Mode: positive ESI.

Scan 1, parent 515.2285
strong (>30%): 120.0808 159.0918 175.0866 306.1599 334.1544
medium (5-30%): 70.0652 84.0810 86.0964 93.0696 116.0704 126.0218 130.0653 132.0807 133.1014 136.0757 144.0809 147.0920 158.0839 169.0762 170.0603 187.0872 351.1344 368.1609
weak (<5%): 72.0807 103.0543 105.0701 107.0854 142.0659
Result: Main product ions: 306.1599 C19H20N3O+, 175.0866 C10H11N2O+, 159.0918 C10H11N2+, 120.0808 C8H10N+. [M+H]+ of C29H30N4O5; probably NC(Cc1ccccc1)C(=O)NC(Cc1c[nH]c2ccccc12)C(=O)NC(Cc1ccc(O)cc1)C(=O)O or a near isomer. Class: Polypeptides. (p = 0.76). Retention time: 278 s.
Candidates for C29H30N4O5 [M+H]+, with the chance of each: NC(Cc1ccccc1)C(=O)NC(Cc1c[nH]c2ccccc12)C(=O)NC(Cc1ccc(O)cc1)C(=O)O, p=0.76; something else, p=0.24

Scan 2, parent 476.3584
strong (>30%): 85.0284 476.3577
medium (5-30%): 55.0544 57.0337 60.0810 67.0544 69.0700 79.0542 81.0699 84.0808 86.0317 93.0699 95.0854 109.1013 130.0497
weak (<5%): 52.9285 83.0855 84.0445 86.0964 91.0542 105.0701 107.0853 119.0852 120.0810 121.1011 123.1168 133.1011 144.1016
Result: Fragment formulas: 85.0284 C4H5O2+, 81.0699 C6H9+, 60.0810 C3H10N+. A weak lead: CAR 18:0;O3, C25H49NO7, [M+H]+. (p = 0.80). Retention time: 286 s.

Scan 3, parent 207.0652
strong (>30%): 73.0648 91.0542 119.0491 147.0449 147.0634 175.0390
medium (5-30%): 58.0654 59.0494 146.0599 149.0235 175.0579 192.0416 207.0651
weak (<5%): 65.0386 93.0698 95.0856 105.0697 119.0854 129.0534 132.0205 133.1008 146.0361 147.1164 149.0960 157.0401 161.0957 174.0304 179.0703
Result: Mass differences fit CH4O to 175.0390, C2H4O2 to 147.0449. Fragments: 175.0390 C10H7O3+, 147.0449 C9H7O2+, 119.0491 C8H7O+, 91.0542 C7H7+. Tentatively Sinapic acid, COc1cc(C=CC(=O)O)cc(OC)c1O (C11H12O5, [M+H-H2O]+). Retention time: 272 s.

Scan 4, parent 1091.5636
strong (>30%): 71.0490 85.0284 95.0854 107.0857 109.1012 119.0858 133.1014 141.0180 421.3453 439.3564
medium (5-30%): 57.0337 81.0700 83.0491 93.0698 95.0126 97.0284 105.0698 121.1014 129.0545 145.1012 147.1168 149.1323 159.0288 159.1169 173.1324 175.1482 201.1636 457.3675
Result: Assigned ions: 439.3564 C30H47O2+, 421.3453 C30H45O+, 141.0180 C6H5O4+, 95.0854 C7H11+, 85.0284 C4H5O2+, 71.0490 C4H7O+. Tentatively Kudzusaponin SA3, CC1OC(OC2C(OC3C(OC4CCC5(C)C(CCC6(C)C5CC=C5C7CC(C)(C)C(O)C(OC8OCC(O)C(O)C8O)C7(C)CCC56C)C4(C)CO)OC(C(=O)O)C(O)C3O)OC(CO)C(O)C2O)C(O)C(O)C1O or a related isomer (C53H86O23, [M+H]+). Class: Prenol lipids. (p = 0.52). Retention time: 273 s.
Candidates for C53H86O23 [M+H]+, with the chance of each: Kudzusaponin SA3, CC1OC(OC2C(OC3C(OC4CCC5(C)C(CCC6(C)C5CC=C5C7CC(C)(C)C(O)C(OC8OCC(O)C(O)C8O)C7(C)CCC56C)C4(C)CO)OC(C(=O)O)C(O)C3O)OC(CO)C(O)C2O)C(O)C(O)C1O, p=0.11; CC1OC(OC2C(OC3C(OC4CCC5(C)C(CCC6(C)C5CC=C5C7CC(C)(CO)CC(O)C7(C)CCC56C)C4(C)CO)OC(C(=O)O)C(O)C3O)OC(CO)C(O)C2OC2OCC(O)C(O)C2O)C(O)C(O)C1O, p=0.04; something else, p=0.85

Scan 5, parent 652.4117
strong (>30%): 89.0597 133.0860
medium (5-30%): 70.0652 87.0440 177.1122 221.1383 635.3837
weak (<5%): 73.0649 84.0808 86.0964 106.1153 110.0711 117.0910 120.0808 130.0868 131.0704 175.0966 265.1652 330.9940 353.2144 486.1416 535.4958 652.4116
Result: Fragments: 133.0860 C6H13O3+, 89.0597 C4H9O2+. Tentative composition C28H62NO15+. Class: Organooxygen compounds. (p = 0.90). Retention time: 263 s.

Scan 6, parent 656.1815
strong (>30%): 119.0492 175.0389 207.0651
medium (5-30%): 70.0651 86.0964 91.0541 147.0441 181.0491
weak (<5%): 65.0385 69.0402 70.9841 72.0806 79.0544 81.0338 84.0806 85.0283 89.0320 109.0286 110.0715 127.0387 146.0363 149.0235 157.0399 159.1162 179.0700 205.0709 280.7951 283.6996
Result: Fragment formulas: 207.0651 C11H11O4+, 175.0389 C10H7O3+. Ion C28H34NO17+, likely [M+NH4]+ of C28H30O17; structure open. Class: Organooxygen compounds. (p = 0.76). Retention time: 274 s.

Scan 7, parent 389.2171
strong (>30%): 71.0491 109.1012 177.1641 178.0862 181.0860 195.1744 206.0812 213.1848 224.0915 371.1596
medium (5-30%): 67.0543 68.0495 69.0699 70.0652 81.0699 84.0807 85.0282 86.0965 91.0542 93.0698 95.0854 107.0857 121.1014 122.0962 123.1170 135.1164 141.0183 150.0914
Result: Mass differences fit C6H8O6 to 213.1848. Fragments with one fitting formula: 109.1012 C8H13+, 81.0699 C6H9+, 71.0491 C4H7O+. No confident formula. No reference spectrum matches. Retention time: 262 s.

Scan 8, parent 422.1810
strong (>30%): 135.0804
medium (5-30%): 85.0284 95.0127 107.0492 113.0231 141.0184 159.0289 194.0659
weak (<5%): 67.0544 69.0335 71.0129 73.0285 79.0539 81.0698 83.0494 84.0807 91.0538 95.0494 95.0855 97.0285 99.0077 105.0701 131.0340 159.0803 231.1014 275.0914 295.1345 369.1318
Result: Fragments: 141.0184 C6H5O4+, 135.0804 C9H11O+, 95.0127 C5H3O2+, 85.0284 C4H5O2+. [M+NH4]+ of C21H24O8; probably Bisphenol A mono-B-D-glucuronide, CC(C)(c1ccc(O)cc1)c1ccc(OC2OC(C(=O)O)C(O)C(O)C2O)cc1 or a near isomer. Class: Organooxygen compounds. (p = 0.82). Retention time: 288 s.
Candidates for C21H24O8 [M+NH4]+, with the chance of each: Bisphenol A mono-B-D-glucuronide, CC(C)(c1ccc(O)cc1)c1ccc(OC2OC(C(=O)O)C(O)C(O)C2O)cc1, p=0.82; something else, p=0.18

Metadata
Organism or sample type: Mus musculus
Mass spectrometer: Q Exactive
Study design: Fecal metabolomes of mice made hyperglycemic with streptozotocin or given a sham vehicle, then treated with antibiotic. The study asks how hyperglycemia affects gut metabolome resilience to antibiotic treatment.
Material: feces
Strain: C57BL/6J
Method: Q Exactive
Study: Hyperglycemic Gut Antibiotic Resilience
Tags: amoxicillin, streptozotocin, mice, hyperglycemia
